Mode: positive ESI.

spec = Spectrum(Id="S1", PrecursorMz=712.4600, PrecursorCharge="1+", mz=[70.0651, 328.2226, 229.1545, 385.2438, 215.1388, 72.0808, 712.4608, 169.1337, 86.0963, 127.0864, 197.1284, 155.0812, 272.1599], i=[999, 603, 415, 379, 352, 105, 77, 75, 73, 66, 53, 51, 36], label=["C4H8N+", "C16H30N3O4+", "C11H21N2O3+", "", "C10H19N2O3+", "C4H10N+", "C34H62N7O9+ (precursor)", "C9H17N2O+", "C5H12N+", "C6H11N2O+", "C10H17N2O2+", "C7H11N2O2+", ""])
-> Likely formula C34H61N7O9 ([M+H]+, ion C34H62N7O9+). Estimated probability 0.80. Retention time: 3.7 min.

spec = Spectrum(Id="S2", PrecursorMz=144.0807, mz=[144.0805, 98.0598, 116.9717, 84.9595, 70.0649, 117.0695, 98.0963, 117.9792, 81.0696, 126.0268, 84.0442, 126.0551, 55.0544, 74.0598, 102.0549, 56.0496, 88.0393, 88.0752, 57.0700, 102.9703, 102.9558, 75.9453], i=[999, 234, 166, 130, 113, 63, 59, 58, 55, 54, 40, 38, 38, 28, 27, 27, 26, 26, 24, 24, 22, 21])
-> Best ion formula, uncertain: C10H10N+. Possibly formed in the source. Retention time: 2.5 min.

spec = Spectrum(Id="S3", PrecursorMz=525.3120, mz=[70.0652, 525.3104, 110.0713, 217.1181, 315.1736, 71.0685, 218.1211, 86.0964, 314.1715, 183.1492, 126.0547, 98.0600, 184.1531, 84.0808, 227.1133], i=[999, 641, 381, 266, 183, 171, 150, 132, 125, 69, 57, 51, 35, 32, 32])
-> Likely formula C25H41N5O7 ([M+H]+, ion C25H42N5O7+). What was isolated is the M+1 isotope of that ion. Estimated probability 0.93. Retention time: 3.5 min.

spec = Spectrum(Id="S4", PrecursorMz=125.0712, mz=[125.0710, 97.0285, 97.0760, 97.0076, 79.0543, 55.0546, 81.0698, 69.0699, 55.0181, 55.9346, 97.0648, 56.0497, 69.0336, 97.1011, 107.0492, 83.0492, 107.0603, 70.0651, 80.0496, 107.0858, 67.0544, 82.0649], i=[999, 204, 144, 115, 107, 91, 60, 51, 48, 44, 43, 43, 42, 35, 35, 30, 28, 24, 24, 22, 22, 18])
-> Likely formula C6H8N2O ([M+H]+, ion C6H9N2O+). Retention time: 1.8 min.

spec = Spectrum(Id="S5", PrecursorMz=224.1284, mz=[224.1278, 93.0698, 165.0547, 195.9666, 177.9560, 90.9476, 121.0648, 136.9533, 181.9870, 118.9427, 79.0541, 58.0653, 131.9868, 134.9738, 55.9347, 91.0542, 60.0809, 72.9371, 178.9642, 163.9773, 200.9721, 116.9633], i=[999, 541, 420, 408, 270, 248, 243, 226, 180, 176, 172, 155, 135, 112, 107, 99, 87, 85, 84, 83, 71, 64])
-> Best ion formula, uncertain: C12H18NO3+. Retention time: 3.1 min.

spec = Spectrum(Id="S6", PrecursorMz=571.2726, PrecursorCharge="1+", mz=[187.1077, 70.0652, 72.0808, 385.1710, 268.0925, 185.0556, 571.2673, 74.0600, 240.0979, 230.1132, 55.0545, 286.1035, 367.1598, 143.0452], i=[999, 817, 561, 257, 187, 186, 145, 111, 64, 53, 52, 51, 47, 46], label=["C8H15N2O3+", "C4H8N+", "C4H10N+", "C16H25N4O7+", "C11H14N3O5+", "C7H9N2O4+", "C24H39N6O10+ (precursor)", "C3H8NO+", "C10H14N3O4+", "C9H16N3O4+", "C4H7+", "C11H16N3O6+", "", "C5H7N2O3+"])
-> Best ion formula, uncertain: C24H39N6O10+. Estimated probability 0.64. Retention time: 3.0 min.

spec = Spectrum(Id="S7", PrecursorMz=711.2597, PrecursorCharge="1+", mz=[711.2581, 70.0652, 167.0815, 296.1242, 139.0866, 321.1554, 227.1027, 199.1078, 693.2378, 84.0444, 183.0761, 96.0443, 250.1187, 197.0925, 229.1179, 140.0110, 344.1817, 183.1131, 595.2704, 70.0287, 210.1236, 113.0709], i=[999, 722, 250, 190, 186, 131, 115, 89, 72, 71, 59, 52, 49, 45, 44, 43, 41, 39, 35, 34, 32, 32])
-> By mass alone: 167.0815 C8H11N2O2+, 139.0866 C7H11N2O+, 96.0443 C5H6NO+, 84.0444 C4H6NO+, 70.0652 C4H8N+. Commonly read as 70.0652 (proline immonium), though other structures fit. Tentative formulas, best first: C27H43N4O18+ (score 0.27, explains 96%). Retention time: 3.0 min.

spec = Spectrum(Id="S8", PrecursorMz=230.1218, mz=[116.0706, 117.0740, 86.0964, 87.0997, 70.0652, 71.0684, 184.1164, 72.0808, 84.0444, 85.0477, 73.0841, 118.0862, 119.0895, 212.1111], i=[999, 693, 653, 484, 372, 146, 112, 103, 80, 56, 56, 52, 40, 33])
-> Likely formula C10H16N2O4 ([M+H]+, ion C10H17N2O4+). What was isolated is the M+1 isotope of that ion. Estimated probability 0.84. Retention time: 3.0 min.

spec = Spectrum(Id="S9", PrecursorMz=279.1008, PrecursorCharge="1+", mz=[150.0581, 136.0756, 104.0527, 84.0442, 133.0317, 116.0703, 279.0990, 149.0231, 70.0650, 56.0497, 261.0871, 130.0499, 107.0491, 262.0739, 61.0108, 158.0597, 168.0652, 130.0651, 119.0489, 233.0927, 216.0686, 102.0547], i=[999, 697, 632, 620, 597, 559, 456, 315, 306, 286, 156, 117, 107, 103, 103, 89, 89, 86, 84, 73, 71, 67], label=["C5H12NO2S+", "C8H10NO+", "C4H10NS+", "C4H6NO+", "C5H9O2S+", "C5H10NO2+", "C10H19N2O5S+ (precursor)", "C8H5O3+", "C4H8N+", "C3H6N+", "", "C5H8NO3+", "C7H7O+", "C10H16NO5S+", "C2H5S+", "", "C8H10NO3+", "C9H8N+", "C8H7O+", "", "C9H14NO3S+", "C4H8NO2+"])
-> [M+H]+ of C10H18N2O5S; best candidate, uncertain: gamma-Glutamylmethionine, CSCCC(NC(=O)CCC(N)C(=O)O)C(=O)O. Estimated probability 0.58. Retention time: 1.5 min.
Chance of each structure for C10H18N2O5S [M+H]+: gamma-Glutamylmethionine, CSCCC(NC(=O)CCC(N)C(=O)O)C(=O)O (0.58); other (0.42)

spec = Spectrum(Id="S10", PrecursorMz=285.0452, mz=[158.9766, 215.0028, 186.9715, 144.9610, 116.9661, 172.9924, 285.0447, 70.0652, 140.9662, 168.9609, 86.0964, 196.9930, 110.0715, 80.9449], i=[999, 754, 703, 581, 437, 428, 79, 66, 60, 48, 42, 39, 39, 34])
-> Likely calcium adduct ion: CaC11H16NO3Cl+. Estimated probability 0.77. Retention time: 3.1 min.

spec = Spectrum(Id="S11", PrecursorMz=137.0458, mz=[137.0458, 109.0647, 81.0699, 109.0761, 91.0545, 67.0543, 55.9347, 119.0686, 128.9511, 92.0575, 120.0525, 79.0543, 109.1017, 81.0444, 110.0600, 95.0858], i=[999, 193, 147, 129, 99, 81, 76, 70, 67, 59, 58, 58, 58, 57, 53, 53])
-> Best ion formula, uncertain: C5H5N4O+. The call may need more than this one scan. Retention time: 1.1 min.

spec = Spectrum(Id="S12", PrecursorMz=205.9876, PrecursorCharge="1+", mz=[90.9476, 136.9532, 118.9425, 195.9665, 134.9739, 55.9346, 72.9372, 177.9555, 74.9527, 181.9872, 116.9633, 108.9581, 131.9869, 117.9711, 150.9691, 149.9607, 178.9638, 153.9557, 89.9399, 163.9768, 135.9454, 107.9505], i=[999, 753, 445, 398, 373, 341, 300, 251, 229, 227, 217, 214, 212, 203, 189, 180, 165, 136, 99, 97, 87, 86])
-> Likely inorganic or metal-containing ion. Estimated probability 0.80. Retention time: 3.0 min.

spec = Spectrum(Id="S13", PrecursorMz=286.1768, PrecursorCharge="1+", mz=[70.0651, 187.1077, 286.1759, 72.0808, 116.0706, 183.1492, 197.1285, 211.1438, 86.0965, 169.1332, 143.1179], i=[999, 616, 324, 225, 128, 79, 74, 55, 40, 34, 32], label=["C4H8N+", "C8H15N2O3+", "C13H24N3O4+ (precursor)", "C4H10N+", "C5H10NO2+", "C10H19N2O+", "C10H17N2O2+", "C11H19N2O2+", "C5H12N+", "", ""])
-> [M+H]+ of C13H23N3O4; a weak lead is Val-Pro-Ala, CC(NC(=O)C1CCCN1C(=O)C(N)C(C)C)C(=O)O or something close to it. Estimated probability 0.50. Retention time: 1.4 min.

spec = Spectrum(Id="S14", PrecursorMz=120.0446, PrecursorCharge="1+", mz=[120.0443, 92.0494, 65.0387], i=[999, 944, 178], label=["C7H6NO+ (precursor)", "C6H6N+", "C5H5+"])
-> [M+H-H2O]+ of C7H7NO2, probably 2-Aminobenzoic acid, Nc1ccccc1C(=O)O. Estimated probability 0.78. Retention time: 3.7 min.
Chance of each structure for C7H7NO2 [M+H-H2O]+: 2-Aminobenzoic acid, Nc1ccccc1C(=O)O (0.78); other (0.22)

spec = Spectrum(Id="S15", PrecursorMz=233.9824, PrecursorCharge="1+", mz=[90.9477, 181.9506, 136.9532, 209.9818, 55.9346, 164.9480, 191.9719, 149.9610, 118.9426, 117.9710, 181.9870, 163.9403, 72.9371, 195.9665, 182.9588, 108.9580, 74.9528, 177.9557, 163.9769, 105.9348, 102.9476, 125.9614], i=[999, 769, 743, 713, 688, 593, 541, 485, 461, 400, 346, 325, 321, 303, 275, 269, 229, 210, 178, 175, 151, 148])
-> Likely inorganic or metal-containing ion. Estimated probability 0.80. Retention time: 3.1 min.

spec = Spectrum(Id="S16", PrecursorMz=449.2067, PrecursorCharge="1+", mz=[104.0528, 449.2049, 116.0706, 185.0921, 56.0498, 247.1108, 130.0862, 334.1426, 70.0652, 74.0600, 316.1324, 175.1075, 203.1023, 61.0108, 141.0657, 157.0971, 112.0758, 279.1328, 98.0598, 84.0442, 431.1939], i=[999, 802, 691, 449, 406, 405, 389, 380, 364, 338, 302, 185, 153, 152, 136, 120, 99, 54, 54, 39, 34], label=["C4H10NS+", "C18H33N4O7S+ (precursor)", "C5H10NO2+", "C8H13N2O3+", "C3H6N+", "C10H19N2O3S+", "C6H12NO2+", "C13H24N3O5S+", "C4H8N+", "C3H8NO+", "C13H22N3O4S+", "C7H15N2O3+", "C8H15N2O4+", "C2H5S+", "C6H9N2O2+", "C7H13N2O2+", "C6H10NO+", "C14H19N2O4+", "C5H8NO+", "", ""])
-> [M+H]+ of C18H32N4O7S; a weak lead is CSCCC(NC(=O)C(NC(=O)C(N)C(C)O)C(C)O)C(=O)N1CCCC1C(=O)O or something close to it. Likely class: Carboxylic acids and derivatives. Estimated probability 0.55. Retention time: 3.0 min.
Chance of each structure for C18H32N4O7S [M+H]+: CSCCC(NC(=O)C(NC(=O)C(N)C(C)O)C(C)O)C(=O)N1CCCC1C(=O)O (0.55); other (0.45)

spec = Spectrum(Id="S17", PrecursorMz=195.1131, PrecursorCharge="1+", mz=[195.1126, 70.0651, 98.0600, 89.0597], i=[999, 583, 264, 42], label=["C10H15N2O2+ (precursor)", "C4H8N+", "C5H8NO+", ""])
-> [M+H]+ of C10H14N2O2; a weak lead is O=C1C2CCCN2C(=O)C2CCCN12 or something close to it. Estimated probability 0.68. Retention time: 2.8 min.
Chance of each structure for C10H14N2O2 [M+H]+: O=C1C2CCCN2C(=O)C2CCCN12 (0.68); other (0.32)

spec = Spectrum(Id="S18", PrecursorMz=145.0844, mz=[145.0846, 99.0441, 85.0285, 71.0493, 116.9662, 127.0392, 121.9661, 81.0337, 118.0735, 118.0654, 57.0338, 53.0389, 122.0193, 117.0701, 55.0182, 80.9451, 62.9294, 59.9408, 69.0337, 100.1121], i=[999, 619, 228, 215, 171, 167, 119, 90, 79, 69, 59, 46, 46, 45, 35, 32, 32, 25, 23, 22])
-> Losses from the precursor: HCN to 118.0735. By mass alone: 99.0441 C5H7O2+, 85.0285 C4H5O2+, 71.0493 C4H7O+, 57.0338 C3H5O+, 55.0182 C3H3O+, 53.0389 C4H5+. Retention time: 2.7 min.

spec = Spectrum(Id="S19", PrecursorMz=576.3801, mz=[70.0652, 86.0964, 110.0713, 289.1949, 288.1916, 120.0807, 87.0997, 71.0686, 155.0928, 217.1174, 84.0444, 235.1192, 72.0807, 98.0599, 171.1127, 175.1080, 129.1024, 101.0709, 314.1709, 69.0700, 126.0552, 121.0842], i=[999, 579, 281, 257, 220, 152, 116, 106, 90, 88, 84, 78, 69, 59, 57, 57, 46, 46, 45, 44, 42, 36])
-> Ion formula C26H51N6O8+; adduct and structure open. What was isolated is the M+1 isotope of that ion. Estimated probability 0.92. Retention time: 3.4 min.

spec = Spectrum(Id="S20", PrecursorMz=418.1447, PrecursorCharge="1+", mz=[102.0547, 84.0441, 148.0600, 130.0496, 271.0915, 56.0496, 241.0809, 114.0546, 418.1446, 259.0910, 259.0642, 70.0650, 207.7826, 115.0546, 118.1423], i=[999, 875, 696, 336, 289, 72, 65, 62, 58, 55, 36, 32, 32, 31, 31], label=["C4H8NO2+", "C4H6NO+", "C5H10NO4+", "C5H8NO3+", "C11H15N2O6+", "C3H6N+", "C10H13N2O5+", "C5H8NO2+", "C16H24N3O10+ (precursor)", "", "", "", "", "", ""])
-> Likely formula C16H23N3O10 ([M+H]+, ion C16H24N3O10+). Estimated probability 0.80. Retention time: 2.1 min.

spec = Spectrum(Id="S21", PrecursorMz=242.1501, PrecursorCharge="1+", mz=[86.0964, 225.1232, 197.1285, 84.0444, 129.0658, 141.0658, 242.1503], i=[999, 915, 664, 489, 105, 60, 33], label=["C5H12N+", "C11H17N2O3+", "C10H17N2O2+", "C4H6NO+", "C5H9N2O2+", "C6H9N2O2+", "C11H20N3O3+ (precursor)"])
-> [M+H]+ of C11H19N3O3; a weak lead is CC(C)CC1NC(=O)C(CCC(N)=O)NC1=O or something close to it. Estimated probability 0.64. Retention time: 3.0 min.
Chance of each structure for C11H19N3O3 [M+H]+: CC(C)CC1NC(=O)C(CCC(N)=O)NC1=O (0.64); 3-(5-butan-2-yl-3,6-dioxopiperazin-2-yl)propanamide, CCC(C)C1NC(=O)C(CCC(N)=O)NC1=O (in silico) (0.03); other (0.33)

spec = Spectrum(Id="S22", PrecursorMz=558.1697, mz=[558.1684, 120.0808, 122.0271, 70.0652, 221.1279, 290.0810, 540.1541, 74.0601, 240.0978, 258.1086, 84.0444, 101.0710, 111.0552, 269.0955, 176.1071, 56.0496, 222.0878, 171.0763, 176.0811, 86.0965, 84.0807, 177.1009], i=[999, 571, 120, 97, 85, 78, 78, 75, 66, 66, 62, 50, 48, 47, 40, 39, 34, 30, 29, 28, 28, 27], label=["C22H32N5O8S2+ (precursor)", "C8H10N+", "C3H8NO2S+", "C4H8N+", "C12H17N2O2+", "", "", "C3H8NO+", "C10H14N3O4+", "", "C4H6NO+", "C4H9N2O+", "C5H7N2O+", "", "C11H14NO+", "C3H6N+", "C10H12N3O3+", "C7H11N2O3+", "C9H10N3O+", "C5H12N+", "C5H10N+", ""])
-> Likely formula C22H31N5O8S2 ([M+H]+, ion C22H32N5O8S2+). Estimated probability 0.74. Retention time: 3.4 min.
Chance of each structure for C22H31N5O8S2 [M+H]+: CC(O)C1NC(=O)C(CO)NC(=O)C(N)CSSCC(C(=O)O)NC(=O)C(Cc2ccccc2)NC1=O (in silico) (0.10); other (0.90)

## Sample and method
Source: Pseudomonas aeruginosa
Acquired on: Q Exactive
Study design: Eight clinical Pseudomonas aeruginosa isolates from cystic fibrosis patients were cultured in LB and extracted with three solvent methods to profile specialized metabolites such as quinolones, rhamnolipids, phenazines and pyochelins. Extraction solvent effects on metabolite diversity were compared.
Material: culture
Health: cystic fibrosis clinical isolate
Strain: isolate VVP10
Extract: ethyl acetate then methanol
Medium: Lysogeny Broth (LB)
Data set: P aeruginosa specialized metabolome
Keywords: cystic fibrosis, pseudomonas
MassIVE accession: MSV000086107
